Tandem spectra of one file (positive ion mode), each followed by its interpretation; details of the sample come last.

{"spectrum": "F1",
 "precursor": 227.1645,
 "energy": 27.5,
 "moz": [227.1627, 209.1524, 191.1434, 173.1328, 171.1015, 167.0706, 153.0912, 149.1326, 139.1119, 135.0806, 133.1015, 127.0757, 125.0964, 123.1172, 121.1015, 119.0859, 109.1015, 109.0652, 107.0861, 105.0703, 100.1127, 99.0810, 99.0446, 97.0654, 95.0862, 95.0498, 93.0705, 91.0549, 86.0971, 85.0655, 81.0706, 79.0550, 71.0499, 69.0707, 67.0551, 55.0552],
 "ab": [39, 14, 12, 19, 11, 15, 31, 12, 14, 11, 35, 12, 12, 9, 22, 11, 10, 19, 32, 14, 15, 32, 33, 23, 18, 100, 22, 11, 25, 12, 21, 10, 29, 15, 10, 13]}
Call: Mass differences fit 2 H2O to 191.1434, 3 H2O to 173.1328, C4H8 to 171.1015. Fragments with one fitting formula: 149.1326 C11H17+, 139.1119 C9H15O+, 127.0757 C7H11O2+, 125.0964 C8H13O+, 123.1172 C9H15+, 121.1015 C9H13+, 109.1015 C8H13+, 109.0652 C7H9O+, 107.0861 C8H11+, 99.0810 C6H11O+, 99.0446 C5H7O2+, 97.0654 C6H9O+, 95.0862 C7H11+, 95.0498 C6H7O+, 93.0705 C7H9+, 85.0655 C5H9O+, 81.0706 C6H9+, 79.0550 C6H7+.

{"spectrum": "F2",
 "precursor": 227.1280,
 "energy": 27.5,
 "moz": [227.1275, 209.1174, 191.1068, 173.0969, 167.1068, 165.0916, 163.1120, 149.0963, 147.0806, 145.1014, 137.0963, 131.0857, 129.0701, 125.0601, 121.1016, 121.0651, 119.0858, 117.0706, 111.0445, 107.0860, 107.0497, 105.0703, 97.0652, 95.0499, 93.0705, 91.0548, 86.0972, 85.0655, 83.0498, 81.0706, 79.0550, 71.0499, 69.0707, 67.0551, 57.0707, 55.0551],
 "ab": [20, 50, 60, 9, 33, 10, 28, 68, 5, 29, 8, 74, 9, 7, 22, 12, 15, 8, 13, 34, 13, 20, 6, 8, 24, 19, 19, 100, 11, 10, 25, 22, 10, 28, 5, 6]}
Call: Mass differences fit H2O to 209.1174, 2 H2O to 191.1068, C2H4O2 to 167.1068, CH2O2 + H2O to 163.1120. Fragments with one fitting formula: 165.0916 C10H13O2+, 163.1120 C11H15O+, 149.0963 C10H13O+, 137.0963 C9H13O+, 125.0601 C7H9O2+, 121.1016 C9H13+, 121.0651 C8H9O+, 119.0858 C9H11+, 111.0445 C6H7O2+, 107.0860 C8H11+, 107.0497 C7H7O+, 105.0703 C8H9+, 97.0652 C6H9O+, 95.0499 C6H7O+, 93.0705 C7H9+, 91.0548 C7H7+, 86.0972 C5H12N+, 85.0655 C5H9O+, 83.0498 C5H7O+, 81.0706 C6H9+, 79.0550 C6H7+. Often a marker: 91.0548 (benzyl or tropylium), 86.0972 (leucine or isoleucine immonium); isomers are possible.

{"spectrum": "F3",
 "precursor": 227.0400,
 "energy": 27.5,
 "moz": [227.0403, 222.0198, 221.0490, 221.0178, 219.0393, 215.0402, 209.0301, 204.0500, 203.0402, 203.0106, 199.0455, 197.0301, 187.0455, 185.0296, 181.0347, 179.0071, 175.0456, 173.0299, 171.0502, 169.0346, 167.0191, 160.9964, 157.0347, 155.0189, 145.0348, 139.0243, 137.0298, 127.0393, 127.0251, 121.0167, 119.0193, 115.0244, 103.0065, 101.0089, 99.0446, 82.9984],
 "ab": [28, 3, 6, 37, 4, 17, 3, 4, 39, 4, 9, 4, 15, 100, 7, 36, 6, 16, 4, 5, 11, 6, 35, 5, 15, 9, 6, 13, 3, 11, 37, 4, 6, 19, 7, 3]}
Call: Mass differences fit C2H2O to 185.0296, C2H4O2 to 167.0191.

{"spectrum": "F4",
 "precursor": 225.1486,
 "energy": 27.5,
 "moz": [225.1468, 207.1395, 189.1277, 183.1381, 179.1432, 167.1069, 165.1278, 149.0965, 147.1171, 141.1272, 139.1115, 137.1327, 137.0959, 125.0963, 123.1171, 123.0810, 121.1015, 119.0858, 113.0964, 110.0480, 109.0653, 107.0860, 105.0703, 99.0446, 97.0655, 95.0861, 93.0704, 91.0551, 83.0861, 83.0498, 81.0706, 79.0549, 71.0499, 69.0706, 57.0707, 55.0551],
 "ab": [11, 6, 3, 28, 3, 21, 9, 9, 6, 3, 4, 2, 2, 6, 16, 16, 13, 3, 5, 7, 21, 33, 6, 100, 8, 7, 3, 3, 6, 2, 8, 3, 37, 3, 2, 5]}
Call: Likely formula C13H20O3 ([M+H]+, ion C13H21O3+).
Peaks: 55.0551: C4H7+ | 71.0499: C4H7O+ | 81.0706: C6H9+ | 83.0861: C6H11+ | 95.0861: C7H11+ | 97.0655: C6H9O+ | 99.0446: C5H7O2+ | 105.0703: C8H9+ | 107.0860: C8H11+ | 109.0653: C7H9O+ | 113.0964: C7H13O+ | 121.1015: C9H13+ | 123.0810: C8H11O+ | 123.1171: C9H15+ | 125.0963: C8H13O+ | 139.1115: C9H15O+ | 147.1171: C11H15+ | 149.0965: C10H13O+ | 165.1278: C11H17O+ | 167.1069: C10H15O2+ | 183.1381: C11H19O2+ | 207.1395: C13H19O2+ | 225.1468: C13H21O3+ precursor

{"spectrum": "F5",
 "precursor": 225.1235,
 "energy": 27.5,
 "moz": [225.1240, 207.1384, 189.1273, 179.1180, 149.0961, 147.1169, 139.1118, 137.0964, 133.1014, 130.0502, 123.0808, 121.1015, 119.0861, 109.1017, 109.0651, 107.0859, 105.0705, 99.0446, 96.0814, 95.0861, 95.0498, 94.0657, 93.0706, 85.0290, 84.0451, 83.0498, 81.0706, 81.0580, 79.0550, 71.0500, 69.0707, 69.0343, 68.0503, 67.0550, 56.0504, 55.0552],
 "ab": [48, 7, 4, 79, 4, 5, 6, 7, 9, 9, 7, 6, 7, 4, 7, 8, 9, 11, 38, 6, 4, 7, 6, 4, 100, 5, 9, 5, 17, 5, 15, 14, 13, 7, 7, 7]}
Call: Likely formula C11H16N2O3 ([M+H]+, ion C11H17N2O3+).
Peaks: 55.0552: C4H7+ | 56.0504: C3H6N+ | 67.0550: C5H7+ | 68.0503: C4H6N+ | 69.0343: C4H5O+ | 69.0707: C5H9+ | 71.0500: C4H7O+ | 79.0550: C6H7+ | 81.0706: C6H9+ | 83.0498: C5H7O+ | 84.0451: C4H6NO+ | 85.0290: C4H5O2+ | 93.0706: C7H9+ | 94.0657: C6H8N+ | 95.0861: C7H11+ | 96.0814: C6H10N+ | 99.0446: C5H7O2+ | 105.0705: C8H9+ | 107.0859: C8H11+ | 109.0651: C7H9O+ | 119.0861: C9H11+ | 121.1015: C9H13+ | 123.0808: C8H11O+ | 130.0502: C5H8NO3+ | 133.1014: C10H13+ | 137.0964: C9H13O+ | 139.1118: C9H15O+ | 149.0961: C10H13O+ | 179.1180: C10H15N2O+ | 225.1240: C11H17N2O3+ precursor

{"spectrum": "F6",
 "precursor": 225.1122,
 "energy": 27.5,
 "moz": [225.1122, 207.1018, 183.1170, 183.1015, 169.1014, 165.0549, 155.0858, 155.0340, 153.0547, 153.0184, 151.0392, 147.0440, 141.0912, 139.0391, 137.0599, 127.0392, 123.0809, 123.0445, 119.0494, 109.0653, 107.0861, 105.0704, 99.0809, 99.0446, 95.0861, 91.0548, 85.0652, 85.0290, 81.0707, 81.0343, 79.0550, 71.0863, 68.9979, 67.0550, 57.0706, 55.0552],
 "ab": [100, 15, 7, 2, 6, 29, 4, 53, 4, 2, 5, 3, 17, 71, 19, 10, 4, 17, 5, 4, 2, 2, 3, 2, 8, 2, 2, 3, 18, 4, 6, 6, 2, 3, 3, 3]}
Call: [M+H]+ of C12H16O4; best candidate, uncertain: 2,4,6-trihydroxyphenylhexan-1-one, CCCCCC(=O)c1c(O)cc(O)cc1O.
Peaks: 55.0552: C4H7+ | 57.0706: C4H9+ | 71.0863: C5H11+ | 79.0550: C6H7+ | 81.0343: C5H5O+ | 81.0707: C6H9+ | 85.0290: C4H5O2+ | 95.0861: C7H11+ | 99.0809: C6H11O+ | 109.0653: C7H9O+ | 119.0494: C8H7O+ | 123.0445: C7H7O2+ | 123.0809: C8H11O+ | 127.0392: C6H7O3+ | 137.0599: C8H9O2+ | 139.0391: C7H7O3+ | 141.0912: C8H13O2+ | 147.0440: C9H7O2+ | 151.0392: C8H7O3+ | 153.0547: C8H9O3+ | 155.0340: C7H7O4+ | 165.0549: C9H9O3+ | 207.1018: C12H15O3+ | 225.1122: C12H17O4+ precursor
Chance of each structure for C12H16O4 [M+H]+: 2,4,6-trihydroxyphenylhexan-1-one, CCCCCC(=O)c1c(O)cc(O)cc1O, p=0.59 | something else, p=0.41

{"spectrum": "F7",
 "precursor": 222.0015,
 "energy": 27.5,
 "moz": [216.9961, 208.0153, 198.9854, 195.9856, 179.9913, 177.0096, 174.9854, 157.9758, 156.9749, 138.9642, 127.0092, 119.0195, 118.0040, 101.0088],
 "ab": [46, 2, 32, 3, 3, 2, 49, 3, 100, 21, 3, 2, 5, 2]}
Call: Reads as inorganic or metal-containing ion.

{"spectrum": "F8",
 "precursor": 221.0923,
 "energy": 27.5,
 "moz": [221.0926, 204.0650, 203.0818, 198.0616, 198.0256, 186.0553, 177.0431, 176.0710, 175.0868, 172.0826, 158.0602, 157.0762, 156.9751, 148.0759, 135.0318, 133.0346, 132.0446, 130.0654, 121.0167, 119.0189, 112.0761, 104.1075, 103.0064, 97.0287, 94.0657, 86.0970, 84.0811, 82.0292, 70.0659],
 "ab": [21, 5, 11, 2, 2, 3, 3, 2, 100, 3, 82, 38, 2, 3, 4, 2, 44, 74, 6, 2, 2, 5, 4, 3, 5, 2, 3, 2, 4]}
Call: [M+H]+ of C11H12N2O3; best candidate, uncertain: Oxindolylalanine, NC(CC1C(=O)Nc2ccccc21)C(=O)O.
Peaks: 70.0659: C4H8N+ | 94.0657: C6H8N+ | 130.0654: C9H8N+ | 132.0446: C8H6NO+ | 157.0762: C10H9N2+ | 158.0602: C10H8NO+ | 175.0868: C10H11N2O+ | 203.0818: C11H11N2O2+ | 221.0926: C11H13N2O3+ precursor
Chance of each structure for C11H12N2O3 [M+H]+: Oxindolylalanine, NC(CC1C(=O)Nc2ccccc21)C(=O)O, p=0.62 | O=C(O)C1CC2c3ccccc3NOC2N1, p=0.04 | 2-(3-amino-2-oxo-3,4-dihydro-1H-quinolin-4-yl)acetic acid, NC1C(=O)Nc2ccccc2C1CC(=O)O, p=0.04 | O=C(O)C1CC2(O)c3ccccc3NC2N1, p=0.03 | something else, p=0.27

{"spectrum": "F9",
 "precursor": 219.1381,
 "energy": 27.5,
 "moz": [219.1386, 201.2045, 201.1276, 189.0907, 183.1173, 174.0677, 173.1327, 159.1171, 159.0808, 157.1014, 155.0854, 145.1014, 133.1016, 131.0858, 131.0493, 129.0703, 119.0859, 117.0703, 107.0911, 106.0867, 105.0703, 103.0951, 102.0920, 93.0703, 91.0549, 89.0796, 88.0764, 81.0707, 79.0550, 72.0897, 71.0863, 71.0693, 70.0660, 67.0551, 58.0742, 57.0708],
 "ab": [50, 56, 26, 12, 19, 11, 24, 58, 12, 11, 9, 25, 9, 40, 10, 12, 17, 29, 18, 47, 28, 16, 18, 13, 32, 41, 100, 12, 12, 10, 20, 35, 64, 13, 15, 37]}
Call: Mass differences fit H2O to 201.1276, 2 H2O to 183.1173, CH2O2 to 173.1327, C2H4O2 to 159.1171. Fragments with one fitting formula: 173.1327 C13H17+, 159.1171 C12H15+, 157.1014 C12H13+, 145.1014 C11H13+, 133.1016 C10H13+, 131.0858 C10H11+, 129.0703 C10H9+, 119.0859 C9H11+, 117.0703 C9H9+, 105.0703 C8H9+, 93.0703 C7H9+, 91.0549 C7H7+, 81.0707 C6H9+, 79.0550 C6H7+, 71.0863 C5H11+. Often a marker: 91.0549 (benzyl or tropylium); isomers are possible.

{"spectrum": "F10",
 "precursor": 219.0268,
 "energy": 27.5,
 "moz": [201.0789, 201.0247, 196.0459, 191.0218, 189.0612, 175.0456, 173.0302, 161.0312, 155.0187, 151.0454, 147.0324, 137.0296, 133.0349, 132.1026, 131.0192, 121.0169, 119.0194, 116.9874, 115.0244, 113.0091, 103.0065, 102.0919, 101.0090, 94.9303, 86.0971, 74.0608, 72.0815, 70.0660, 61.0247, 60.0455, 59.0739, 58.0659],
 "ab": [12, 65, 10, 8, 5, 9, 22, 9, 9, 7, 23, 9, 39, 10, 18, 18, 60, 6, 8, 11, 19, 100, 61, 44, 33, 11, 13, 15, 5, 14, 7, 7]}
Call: Fragments with one fitting formula: 74.0608 C3H8NO+.

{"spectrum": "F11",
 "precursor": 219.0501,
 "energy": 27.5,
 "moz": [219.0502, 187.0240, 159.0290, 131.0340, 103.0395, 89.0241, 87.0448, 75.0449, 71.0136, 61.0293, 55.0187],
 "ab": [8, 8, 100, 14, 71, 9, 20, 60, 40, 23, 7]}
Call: Likely formula C8H10O7 ([M+H]+, ion C8H11O7+).
Peaks: 55.0187: C3H3O+ | 61.0293: C2H5O2+ | 71.0136: C3H3O2+ | 75.0449: C3H7O2+ | 87.0448: C4H7O2+ | 89.0241: C3H5O3+ | 103.0395: C4H7O3+ | 131.0340: C5H7O4+ | 159.0290: C6H7O5+ | 187.0240: C7H7O6+ | 219.0502: C8H11O7+ precursor

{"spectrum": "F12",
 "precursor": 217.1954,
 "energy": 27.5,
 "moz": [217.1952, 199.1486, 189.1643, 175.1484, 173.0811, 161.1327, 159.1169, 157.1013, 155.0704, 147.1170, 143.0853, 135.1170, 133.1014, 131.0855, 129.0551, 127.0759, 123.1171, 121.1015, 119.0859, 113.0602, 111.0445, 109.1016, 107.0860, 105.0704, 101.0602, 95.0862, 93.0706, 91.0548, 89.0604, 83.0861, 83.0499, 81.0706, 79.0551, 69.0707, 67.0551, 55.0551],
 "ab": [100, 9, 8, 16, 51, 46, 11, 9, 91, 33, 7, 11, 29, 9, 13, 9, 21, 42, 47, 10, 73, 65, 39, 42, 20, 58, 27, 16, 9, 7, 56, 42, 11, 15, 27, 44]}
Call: Tentative composition C16H25+.
Peaks: 55.0551: C4H7+ | 67.0551: C5H7+ | 69.0707: C5H9+ | 79.0551: C6H7+ | 81.0706: C6H9+ | 83.0861: C6H11+ | 91.0548: C7H7+ | 93.0706: C7H9+ | 95.0862: C7H11+ | 105.0704: C8H9+ | 107.0860: C8H11+ | 109.1016: C8H13+ | 119.0859: C9H11+ | 121.1015: C9H13+ | 123.1171: C9H15+ | 131.0855: C10H11+ | 133.1014: C10H13+ | 135.1170: C10H15+ | 147.1170: C11H15+ | 159.1169: C12H15+ | 161.1327: C12H17+ | 175.1484: C13H19+ | 189.1643: C14H21+ | 217.1952: C16H25+ precursor

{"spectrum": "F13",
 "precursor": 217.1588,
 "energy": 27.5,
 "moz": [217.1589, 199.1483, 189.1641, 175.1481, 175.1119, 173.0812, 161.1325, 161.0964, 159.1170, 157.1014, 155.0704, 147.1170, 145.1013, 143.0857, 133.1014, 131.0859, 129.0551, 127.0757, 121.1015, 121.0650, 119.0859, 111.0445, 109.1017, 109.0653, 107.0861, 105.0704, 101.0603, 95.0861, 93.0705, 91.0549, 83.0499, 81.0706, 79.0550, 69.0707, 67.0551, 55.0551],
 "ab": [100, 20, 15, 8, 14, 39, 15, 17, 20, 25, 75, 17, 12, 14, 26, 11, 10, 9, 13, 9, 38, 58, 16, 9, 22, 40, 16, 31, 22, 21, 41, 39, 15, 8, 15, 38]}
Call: The ion is C15H21O+.
Peaks: 55.0551: C4H7+ | 67.0551: C5H7+ | 69.0707: C5H9+ | 79.0550: C6H7+ | 81.0706: C6H9+ | 83.0499: C5H7O+ | 91.0549: C7H7+ | 93.0705: C7H9+ | 95.0861: C7H11+ | 105.0704: C8H9+ | 107.0861: C8H11+ | 109.0653: C7H9O+ | 109.1017: C8H13+ | 119.0859: C9H11+ | 121.0650: C8H9O+ | 121.1015: C9H13+ | 131.0859: C10H11+ | 133.1014: C10H13+ | 143.0857: C11H11+ | 145.1013: C11H13+ | 147.1170: C11H15+ | 157.1014: C12H13+ | 159.1170: C12H15+ | 161.0964: C11H13O+ | 161.1325: C12H17+ | 175.1119: C12H15O+ | 175.1481: C13H19+ | 189.1641: C14H21+ | 199.1483: C15H19+ | 217.1589: C15H21O+ precursor

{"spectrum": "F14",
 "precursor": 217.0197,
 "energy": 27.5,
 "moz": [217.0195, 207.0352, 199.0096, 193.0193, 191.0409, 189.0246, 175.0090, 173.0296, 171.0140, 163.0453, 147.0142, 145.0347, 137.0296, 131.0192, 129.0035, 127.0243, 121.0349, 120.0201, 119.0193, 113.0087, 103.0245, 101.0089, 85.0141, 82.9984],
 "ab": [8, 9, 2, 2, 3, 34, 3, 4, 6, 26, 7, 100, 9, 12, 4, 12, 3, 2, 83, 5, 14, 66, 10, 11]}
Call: Mass differences fit CO to 189.0246, C3H2O3 to 131.0192.

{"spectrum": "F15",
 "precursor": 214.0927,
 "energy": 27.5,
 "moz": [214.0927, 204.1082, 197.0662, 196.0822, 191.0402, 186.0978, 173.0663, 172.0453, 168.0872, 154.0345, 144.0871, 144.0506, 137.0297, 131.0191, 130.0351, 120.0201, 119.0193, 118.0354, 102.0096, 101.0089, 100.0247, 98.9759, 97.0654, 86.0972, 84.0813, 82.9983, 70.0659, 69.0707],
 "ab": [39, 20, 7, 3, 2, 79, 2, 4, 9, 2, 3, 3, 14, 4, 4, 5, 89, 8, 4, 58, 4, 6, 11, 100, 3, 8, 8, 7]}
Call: Mass differences fit CO to 186.0978.

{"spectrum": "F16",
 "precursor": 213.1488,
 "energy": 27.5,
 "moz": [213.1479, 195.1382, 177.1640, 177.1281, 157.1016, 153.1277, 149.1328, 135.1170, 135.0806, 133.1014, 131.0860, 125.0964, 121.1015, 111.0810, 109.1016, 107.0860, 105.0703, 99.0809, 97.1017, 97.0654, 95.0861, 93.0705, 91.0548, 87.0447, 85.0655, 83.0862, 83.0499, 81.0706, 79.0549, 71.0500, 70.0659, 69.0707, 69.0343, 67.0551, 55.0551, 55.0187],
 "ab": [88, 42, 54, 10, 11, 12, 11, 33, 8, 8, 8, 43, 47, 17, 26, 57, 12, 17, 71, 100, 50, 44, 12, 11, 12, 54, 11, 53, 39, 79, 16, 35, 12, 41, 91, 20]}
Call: Mass differences fit H2O to 195.1382, 2 H2O to 177.1281, C2H4O2 to 153.1277, CH2O2 + H2O to 149.1328. Fragments with one fitting formula: 153.1277 C10H17O+, 149.1328 C11H17+, 135.1170 C10H15+, 125.0964 C8H13O+, 121.1015 C9H13+, 111.0810 C7H11O+, 109.1016 C8H13+, 107.0860 C8H11+, 99.0809 C6H11O+, 97.1017 C7H13+, 97.0654 C6H9O+, 95.0861 C7H11+, 93.0705 C7H9+, 87.0447 C4H7O2+, 85.0655 C5H9O+, 83.0862 C6H11+, 83.0499 C5H7O+, 81.0706 C6H9+, 79.0549 C6H7+.

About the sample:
Species named by the depositors: Lycium chinense
Mass spectrometer: Q Exactive
Title: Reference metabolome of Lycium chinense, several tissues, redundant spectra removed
